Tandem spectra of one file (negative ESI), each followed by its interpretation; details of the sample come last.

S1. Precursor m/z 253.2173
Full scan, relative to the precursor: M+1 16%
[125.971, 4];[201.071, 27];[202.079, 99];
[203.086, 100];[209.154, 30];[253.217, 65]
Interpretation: Likely formula C16H30O2 ([M-H]-, ion C16H29O2-). Much of the strong signal is not assigned to this ion. It comes off at 1.7 min. CE 40.

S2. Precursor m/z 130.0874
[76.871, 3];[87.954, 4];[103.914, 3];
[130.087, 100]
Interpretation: The ion is C6H12NO2-. It comes off at 1.7 min. CE 20.

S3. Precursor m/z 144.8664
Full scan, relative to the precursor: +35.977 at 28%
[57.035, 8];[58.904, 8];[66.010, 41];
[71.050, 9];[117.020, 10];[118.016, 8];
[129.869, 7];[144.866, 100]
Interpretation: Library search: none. Formula: undetermined. It comes off at 1.7 min. CE 40.

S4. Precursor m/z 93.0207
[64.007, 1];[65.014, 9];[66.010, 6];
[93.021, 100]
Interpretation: Likely formula C3H2N4 ([M-H]-, ion C3HN4-). It comes off at 1.7 min. CE 40.

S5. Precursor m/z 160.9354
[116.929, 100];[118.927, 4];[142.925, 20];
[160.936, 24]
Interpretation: Likely inorganic or metal-containing ion. Estimated probability 0.80. It comes off at 1.8 min. CE 40.

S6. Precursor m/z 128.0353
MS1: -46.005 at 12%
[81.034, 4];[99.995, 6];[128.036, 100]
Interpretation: The ion is C5H6NO3-. This scan alone may not settle the call. It comes off at 1.8 min. CE 20.

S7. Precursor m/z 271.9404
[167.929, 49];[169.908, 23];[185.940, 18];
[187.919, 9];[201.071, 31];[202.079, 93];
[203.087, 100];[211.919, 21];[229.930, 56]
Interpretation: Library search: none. Formula: undetermined. Mass differences fit C2H2O to 229.930, C2H4O2 to 211.919, C3H2O3 to 185.940. It comes off at 1.8 min. CE 40.

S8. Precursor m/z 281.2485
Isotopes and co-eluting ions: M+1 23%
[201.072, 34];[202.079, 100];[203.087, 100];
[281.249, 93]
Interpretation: The ion is C18H33O2-. Much of the strong signal is not assigned to this ion. It comes off at 1.8 min. CE 40.

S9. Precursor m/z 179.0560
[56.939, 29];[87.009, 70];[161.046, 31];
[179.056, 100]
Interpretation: Likely formula C6H12O6 ([M-H]-, ion C6H11O6-). Estimated probability 0.86. The spectrum may be mixed. It comes off at 1.8 min. CE 30.
Peak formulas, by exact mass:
- 87.009 C3H3O3- loss of C3H8O3
- 161.046 C6H9O5- loss of H2O
- 179.056 C6H11O6- precursor

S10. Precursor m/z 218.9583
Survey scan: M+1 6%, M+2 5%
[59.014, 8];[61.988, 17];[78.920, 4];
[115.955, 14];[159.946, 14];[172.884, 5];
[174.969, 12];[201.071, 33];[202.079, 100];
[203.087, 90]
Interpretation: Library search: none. Formula: undetermined. Mass differences fit CO2 to 174.969. It comes off at 1.8 min. CE 40.

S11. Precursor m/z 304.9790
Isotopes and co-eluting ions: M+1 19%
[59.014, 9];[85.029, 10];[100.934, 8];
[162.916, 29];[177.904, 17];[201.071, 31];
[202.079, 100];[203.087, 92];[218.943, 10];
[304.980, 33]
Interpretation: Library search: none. Formula: undetermined. Low-mass fragments fit 85.029 C4H5O2-, 59.014 C2H3O2-. It comes off at 1.8 min. CE 40.

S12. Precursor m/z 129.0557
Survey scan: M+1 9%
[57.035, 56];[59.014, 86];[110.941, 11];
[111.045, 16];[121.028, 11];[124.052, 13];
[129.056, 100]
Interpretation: Likely formula C6H10O3 ([M-H]-, ion C6H9O3-). This scan alone may not settle the call. Estimated probability 0.84. It comes off at 1.8 min. CE 30.
Candidates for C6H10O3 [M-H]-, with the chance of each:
- 4-Acetylbutyric acid, CC(=O)CCCC(=O)O 0.23
- 2-hydroxy-5-oxohexanal, CC(=O)CCC(O)C=O 0.06
- 6-hydroxyhexane-2,4-dione, CC(=O)CC(=O)CCO 0.04
- none of these 0.67
Peak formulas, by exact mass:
- 57.035 C3H5O- loss of C3H4O2
- 59.014 C2H3O2- loss of C4H6O
- 111.045 C6H7O2- loss of H2O
- 129.056 C6H9O3- precursor

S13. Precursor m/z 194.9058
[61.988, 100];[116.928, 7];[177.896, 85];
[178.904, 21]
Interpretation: Likely inorganic or metal-containing ion. Estimated probability 0.80. It comes off at 1.8 min. CE 40.

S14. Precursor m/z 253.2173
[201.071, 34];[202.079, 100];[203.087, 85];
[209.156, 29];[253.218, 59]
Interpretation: Likely formula C16H30O2 ([M-H]-, ion C16H29O2-). Much of the strong signal is not assigned to this ion. The spectrum may be mixed. It comes off at 1.8 min. CE 40.

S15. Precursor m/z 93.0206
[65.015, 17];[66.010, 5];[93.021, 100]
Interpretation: Likely formula C3H2N4 ([M-H]-, ion C3HN4-). It comes off at 1.8 min. CE 40.

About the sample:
Mass spectrometer: Thermo Orbitrap Exploris 120
Run type: pooled QC
This injection: material: Colon; chromatography: HILIC; Atlantis Premier BEH Z-HILIC Column (2.1 × 100 mm, 1.7 μm)
Data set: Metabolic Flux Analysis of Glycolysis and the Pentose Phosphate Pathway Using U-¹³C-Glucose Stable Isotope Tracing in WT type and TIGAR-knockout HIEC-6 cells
